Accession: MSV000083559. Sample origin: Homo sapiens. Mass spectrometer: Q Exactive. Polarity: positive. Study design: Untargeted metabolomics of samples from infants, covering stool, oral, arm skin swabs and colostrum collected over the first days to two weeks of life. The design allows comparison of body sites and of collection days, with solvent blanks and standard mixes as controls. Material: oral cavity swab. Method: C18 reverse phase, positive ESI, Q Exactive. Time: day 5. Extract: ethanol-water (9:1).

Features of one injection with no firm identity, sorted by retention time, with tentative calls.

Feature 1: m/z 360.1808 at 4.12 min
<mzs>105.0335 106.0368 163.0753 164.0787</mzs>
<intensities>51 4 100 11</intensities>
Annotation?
Tentatively Di(propylene glycol) dibenzoate, CC(COCC(C)OC(=O)c1ccccc1)OC(=O)c1ccccc1 (C20H22O5, [M+NH4]+). Class: Benzene and substituted derivatives.
Chance of each structure for C20H22O5 [M+NH4]+: Di(propylene glycol) dibenzoate, CC(COCC(C)OC(=O)c1ccccc1)OC(=O)c1ccccc1 (63%) | 2-(2-benzoyloxypropoxy)propyl benzoate, CC(COC(=O)c1ccccc1)OCC(C)OC(=O)c1ccccc1 (14%) | 2-(1-benzoyloxypropan-2-yloxy)propyl benzoate, CC(COC(=O)c1ccccc1)OC(C)COC(=O)c1ccccc1 (6%) | 3-(3-benzoyloxypropoxy)propyl benzoate, O=C(OCCCOCCCOC(=O)c1ccccc1)c1ccccc1 (4%) | none of these (13%)
Peak assignments: 163.0753 = C10H11O2+ | 105.0335 = C7H5O+

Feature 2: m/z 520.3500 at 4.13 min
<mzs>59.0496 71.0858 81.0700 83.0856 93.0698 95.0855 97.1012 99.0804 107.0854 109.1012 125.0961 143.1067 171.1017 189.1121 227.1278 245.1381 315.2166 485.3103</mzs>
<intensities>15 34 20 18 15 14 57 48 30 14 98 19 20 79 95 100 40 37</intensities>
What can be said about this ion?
C26H50NO9+; most likely C26H46O9 as [M+NH4]+. No structure assigned.
Peak assignments: 485.3103 = C26H45O8+ | 315.2166 = C17H31O5+ | 245.1381 = C12H21O5+ | 227.1278 = C12H19O4+ | 189.1121 = C9H17O4+ | 171.1017 = C9H15O3+ | 143.1067 = C8H15O2+ | 109.1012 = C8H13+ | 107.0854 = C8H11+ | 99.0804 = C6H11O+ | 97.1012 = C7H13+ | 95.0855 = C7H11+ | 93.0698 = C7H9+ | 83.0856 = C6H11+ | 81.0700 = C6H9+ | 71.0858 = C5H11+ | 59.0496 = C3H7O+

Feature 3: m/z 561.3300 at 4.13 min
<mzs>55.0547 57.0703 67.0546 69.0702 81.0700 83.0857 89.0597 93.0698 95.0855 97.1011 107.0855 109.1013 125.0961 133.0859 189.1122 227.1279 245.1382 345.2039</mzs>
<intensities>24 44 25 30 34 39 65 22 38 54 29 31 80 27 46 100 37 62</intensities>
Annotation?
Low-mass fragments fit 109.1013 C8H13+, 107.0855 C8H11+, 97.1011 C7H13+, 95.0855 C7H11+, 93.0698 C7H9+, 89.0597 C4H9O2+, 83.0857 C6H11+, 81.0700 C6H9+, 69.0702 C5H9+, 67.0546 C5H7+, 57.0703 C4H9+, 55.0547 C4H7+. Possible markers: 89.0597 (polyethylene glycol unit). Formula: undetermined. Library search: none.

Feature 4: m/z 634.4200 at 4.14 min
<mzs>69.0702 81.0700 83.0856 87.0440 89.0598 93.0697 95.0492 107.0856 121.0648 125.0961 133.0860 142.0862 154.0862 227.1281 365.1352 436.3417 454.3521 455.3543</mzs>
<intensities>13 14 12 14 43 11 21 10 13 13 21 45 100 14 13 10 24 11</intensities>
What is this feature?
Low-mass fragments fit 107.0856 C8H11+, 93.0697 C7H9+, 89.0598 C4H9O2+, 87.0440 C4H7O2+, 83.0856 C6H11+, 81.0700 C6H9+, 69.0702 C5H9+. Possible markers: 89.0598 (polyethylene glycol unit). Formula: undetermined. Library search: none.

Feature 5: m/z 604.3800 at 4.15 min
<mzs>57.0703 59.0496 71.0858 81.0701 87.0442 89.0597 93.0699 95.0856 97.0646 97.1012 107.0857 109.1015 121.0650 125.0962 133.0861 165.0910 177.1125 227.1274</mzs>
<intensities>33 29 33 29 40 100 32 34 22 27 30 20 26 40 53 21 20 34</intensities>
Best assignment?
Tentatively Cc1cc(CCC(=O)OCCOCCOCCOC(=O)CCc2cc(C)c(O)c(C(C)(C)C)c2)cc(C(C)(C)C)c1O (C34H50O8, [M+NH4]+). A better scan would help confirm this.
Chance of each structure for C34H50O8 [M+NH4]+: Cc1cc(CCC(=O)OCCOCCOCCOC(=O)CCc2cc(C)c(O)c(C(C)(C)C)c2)cc(C(C)(C)C)c1O (54%) | none of these (46%)
Peak assignments: 227.1274 = C12H19O4+ | 165.0910 = C10H13O2+ | 121.0650 = C8H9O+ | 109.1015 = C8H13+ | 107.0857 = C8H11+ | 97.1012 = C7H13+ | 97.0646 = C6H9O+ | 95.0856 = C7H11+ | 93.0699 = C7H9+ | 87.0442 = C4H7O2+ | 81.0701 = C6H9+ | 71.0858 = C5H11+ | 59.0496 = C3H7O+ | 57.0703 = C4H9+

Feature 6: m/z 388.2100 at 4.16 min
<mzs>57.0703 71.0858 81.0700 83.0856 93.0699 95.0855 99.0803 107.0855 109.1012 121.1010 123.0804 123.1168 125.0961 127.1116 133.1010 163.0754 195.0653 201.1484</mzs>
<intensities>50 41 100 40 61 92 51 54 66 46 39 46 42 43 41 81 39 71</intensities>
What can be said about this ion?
Composition C22H30NO5+; not identified further. A better scan would help confirm this.
Peak assignments: 201.1484 = C11H21O3+ | 195.0653 = C10H11O4+ | 163.0754 = C10H11O2+ | 133.1010 = C10H13+ | 127.1116 = C8H15O+ | 123.1168 = C9H15+ | 109.1012 = C8H13+ | 107.0855 = C8H11+ | 99.0803 = C6H11O+ | 95.0855 = C7H11+ | 93.0699 = C7H9+ | 83.0856 = C6H11+ | 81.0700 = C6H9+ | 71.0858 = C5H11+ | 57.0703 = C4H9+

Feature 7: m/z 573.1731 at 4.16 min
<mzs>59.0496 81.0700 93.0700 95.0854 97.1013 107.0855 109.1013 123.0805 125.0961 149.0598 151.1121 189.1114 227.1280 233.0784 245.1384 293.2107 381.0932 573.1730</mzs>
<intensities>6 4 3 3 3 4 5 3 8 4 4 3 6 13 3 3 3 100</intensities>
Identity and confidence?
C30H30NaO10+; most likely C30H30O10 as [M+Na]+. No structure assigned. A better scan would help confirm this.
Chance of each structure for C30H30O10 [M+Na]+: O=C(OCCOCCOC(=O)c1ccccc1C(=O)OCCOCCOC(=O)c1ccccc1)c1ccccc1 (in silico) (16%) | none of these (84%)
Peak assignments: 573.1730 = precursor | 381.0932 = C19H18NaO7+ | 245.1384 = C12H21O5+ | 233.0784 = C11H14NaO4+ | 227.1280 = C12H19O4+ | 189.1114 = C9H17O4+ | 151.1121 = C10H15O+ | 149.0598 = C9H9O2+ | 109.1013 = C8H13+ | 107.0855 = C8H11+ | 97.1013 = C7H13+ | 95.0854 = C7H11+ | 93.0700 = C7H9+ | 81.0700 = C6H9+ | 59.0496 = C3H7O+

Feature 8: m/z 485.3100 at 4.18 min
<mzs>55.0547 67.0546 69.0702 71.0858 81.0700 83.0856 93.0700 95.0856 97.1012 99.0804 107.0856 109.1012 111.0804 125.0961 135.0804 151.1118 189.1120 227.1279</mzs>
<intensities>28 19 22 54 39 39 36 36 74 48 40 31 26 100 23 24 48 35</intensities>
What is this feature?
Tentative composition C26H45O8+. This spectrum alone may not be enough to confirm it.
Peak assignments: 227.1279 = C12H19O4+ | 189.1120 = C9H17O4+ | 151.1118 = C10H15O+ | 111.0804 = C7H11O+ | 109.1012 = C8H13+ | 107.0856 = C8H11+ | 99.0804 = C6H11O+ | 97.1012 = C7H13+ | 95.0856 = C7H11+ | 93.0700 = C7H9+ | 83.0856 = C6H11+ | 81.0700 = C6H9+ | 71.0858 = C5H11+ | 69.0702 = C5H9+ | 67.0546 = C5H7+ | 55.0547 = C4H7+

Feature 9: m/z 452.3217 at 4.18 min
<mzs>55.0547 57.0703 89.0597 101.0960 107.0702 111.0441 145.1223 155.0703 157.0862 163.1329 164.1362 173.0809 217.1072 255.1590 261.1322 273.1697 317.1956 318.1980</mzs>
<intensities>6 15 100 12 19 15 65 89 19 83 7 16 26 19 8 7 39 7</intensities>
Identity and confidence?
Likely Bis[2-(2-butoxyethoxy)ethyl] hexandioate, CCCCOCCOCCOC(=O)CCCCC(=O)OCCOCCOCCCC (C22H42O8, [M+NH4]+).
Chance of each structure for C22H42O8 [M+NH4]+: Bis[2-(2-butoxyethoxy)ethyl] hexandioate, CCCCOCCOCCOC(=O)CCCCC(=O)OCCOCCOCCCC (71%) | bis[2-(2-butoxyethoxy)ethyl] 2-propylpropanedioate, CCCCOCCOCCOC(=O)C(CCC)C(=O)OCCOCCOCCCC (3%) | none of these (26%)
Peak assignments: 217.1072 = C10H17O5+ | 173.0809 = C8H13O4+ | 163.1329 = C8H19O3+ | 157.0862 = C8H13O3+ | 155.0703 = C8H11O3+ | 145.1223 = C8H17O2+ | 111.0441 = C6H7O2+ | 107.0702 = C4H11O3+ | 101.0960 = C6H13O+ | 89.0597 = C4H9O2+ | 57.0703 = C4H9+ | 55.0547 = C4H7+

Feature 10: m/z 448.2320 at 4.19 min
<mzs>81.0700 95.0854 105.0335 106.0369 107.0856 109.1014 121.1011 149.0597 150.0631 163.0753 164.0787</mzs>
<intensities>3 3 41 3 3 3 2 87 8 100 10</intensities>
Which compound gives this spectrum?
C24H34NO7+; most likely C24H30O7 as [M+NH4]+. No structure assigned.
Peak assignments: 163.0753 = C10H11O2+ | 149.0597 = C9H9O2+ | 105.0335 = C7H5O+

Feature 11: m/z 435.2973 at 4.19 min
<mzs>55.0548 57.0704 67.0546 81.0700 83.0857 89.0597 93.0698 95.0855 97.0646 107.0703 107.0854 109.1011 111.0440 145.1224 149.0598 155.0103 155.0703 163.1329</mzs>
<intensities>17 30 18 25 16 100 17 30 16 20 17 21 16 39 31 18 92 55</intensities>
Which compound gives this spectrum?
Tentatively bis[2-(2-butoxyethoxy)ethyl] 3-methylpentanedioate, CCCCOCCOCCOC(=O)CC(C)CC(=O)OCCOCCOCCCC or a related isomer (C22H42O8, [M+H]+).
Chance of each structure for C22H42O8 [M+H]+: Bis[2-(2-butoxyethoxy)ethyl] hexandioate, CCCCOCCOCCOC(=O)CCCCC(=O)OCCOCCOCCCC (29%) | bis[2-[2-(2-methylpropoxy)ethoxy]ethyl] hexanedioate, CC(C)COCCOCCOC(=O)CCCCC(=O)OCCOCCOCC(C)C (3%) | bis[2-(2-butoxyethoxy)ethyl] 3-methylpentanedioate, CCCCOCCOCCOC(=O)CC(C)CC(=O)OCCOCCOCCCC (3%) | bis[2-(2-butoxyethoxy)ethyl] 2-propylpropanedioate, CCCCOCCOCCOC(=O)C(CCC)C(=O)OCCOCCOCCCC (3%) | none of these (62%)
Peak assignments: 163.1329 = C8H19O3+ | 155.0703 = C8H11O3+ | 149.0598 = C9H9O2+ | 145.1224 = C8H17O2+ | 111.0440 = C6H7O2+ | 109.1011 = C8H13+ | 107.0854 = C8H11+ | 107.0703 = C4H11O3+ | 97.0646 = C6H9O+ | 95.0855 = C7H11+ | 93.0698 = C7H9+ | 89.0597 = C4H9O2+ | 83.0857 = C6H11+ | 81.0700 = C6H9+ | 67.0546 = C5H7+ | 57.0704 = C4H9+ | 55.0548 = C4H7+

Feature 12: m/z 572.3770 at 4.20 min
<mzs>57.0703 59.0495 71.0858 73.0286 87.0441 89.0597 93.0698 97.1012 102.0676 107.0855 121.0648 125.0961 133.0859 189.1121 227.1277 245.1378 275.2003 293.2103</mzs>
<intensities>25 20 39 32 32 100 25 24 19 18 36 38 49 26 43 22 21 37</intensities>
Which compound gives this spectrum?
Tentative composition C30H54NO9+. This spectrum alone may not be enough to confirm it.
Peak assignments: 293.2103 = C18H29O3+ | 275.2003 = C18H27O2+ | 245.1378 = C12H21O5+ | 227.1277 = C12H19O4+ | 189.1121 = C9H17O4+ | 133.0859 = C6H13O3+ | 121.0648 = C8H9O+ | 107.0855 = C8H11+ | 97.1012 = C7H13+ | 93.0698 = C7H9+ | 89.0597 = C4H9O2+ | 87.0441 = C4H7O2+ | 73.0286 = C3H5O2+ | 71.0858 = C5H11+ | 59.0495 = C3H7O+ | 57.0703 = C4H9+

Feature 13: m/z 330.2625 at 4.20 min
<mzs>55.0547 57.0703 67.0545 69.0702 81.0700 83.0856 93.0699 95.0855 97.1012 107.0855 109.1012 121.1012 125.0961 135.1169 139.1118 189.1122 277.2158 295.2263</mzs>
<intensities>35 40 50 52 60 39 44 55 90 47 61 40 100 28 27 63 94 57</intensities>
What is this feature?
Composition C18H36NO4+; not identified further. A better scan would help confirm this.
Peak assignments: 295.2263 = C18H31O3+ | 277.2158 = C18H29O2+ | 189.1122 = C9H17O4+ | 139.1118 = C9H15O+ | 135.1169 = C10H15+ | 109.1012 = C8H13+ | 107.0855 = C8H11+ | 97.1012 = C7H13+ | 95.0855 = C7H11+ | 93.0699 = C7H9+ | 83.0856 = C6H11+ | 81.0700 = C6H9+ | 69.0702 = C5H9+ | 67.0545 = C5H7+ | 57.0703 = C4H9+ | 55.0547 = C4H7+

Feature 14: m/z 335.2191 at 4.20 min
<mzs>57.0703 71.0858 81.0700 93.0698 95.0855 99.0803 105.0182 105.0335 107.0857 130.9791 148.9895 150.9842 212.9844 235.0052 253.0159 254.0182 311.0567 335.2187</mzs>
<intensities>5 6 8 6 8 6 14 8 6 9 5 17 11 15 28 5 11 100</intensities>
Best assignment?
C18H32NaO4+; most likely C18H32O4 as [M+Na]+. No structure assigned.
Peak assignments: 335.2187 = precursor | 107.0857 = C8H11+ | 105.0335 = C7H5O+ | 105.0182 = C3H5O4+ | 99.0803 = C6H11O+ | 95.0855 = C7H11+ | 93.0698 = C7H9+ | 81.0700 = C6H9+ | 71.0858 = C5H11+ | 57.0703 = C4H9+

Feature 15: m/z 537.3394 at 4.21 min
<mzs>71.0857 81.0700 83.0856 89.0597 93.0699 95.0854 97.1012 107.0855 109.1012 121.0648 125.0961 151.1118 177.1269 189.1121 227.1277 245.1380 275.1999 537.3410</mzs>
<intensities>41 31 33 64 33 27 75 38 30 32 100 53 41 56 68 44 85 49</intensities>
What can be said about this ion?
Tentative composition C30H49O8+. A better scan would help confirm this.
Peak assignments: 537.3410 = precursor | 275.1999 = C18H27O2+ | 245.1380 = C12H21O5+ | 227.1277 = C12H19O4+ | 189.1121 = C9H17O4+ | 177.1269 = C12H17O+ | 151.1118 = C10H15O+ | 121.0648 = C8H9O+ | 109.1012 = C8H13+ | 107.0855 = C8H11+ | 97.1012 = C7H13+ | 95.0854 = C7H11+ | 93.0699 = C7H9+ | 83.0856 = C6H11+ | 81.0700 = C6H9+ | 71.0857 = C5H11+
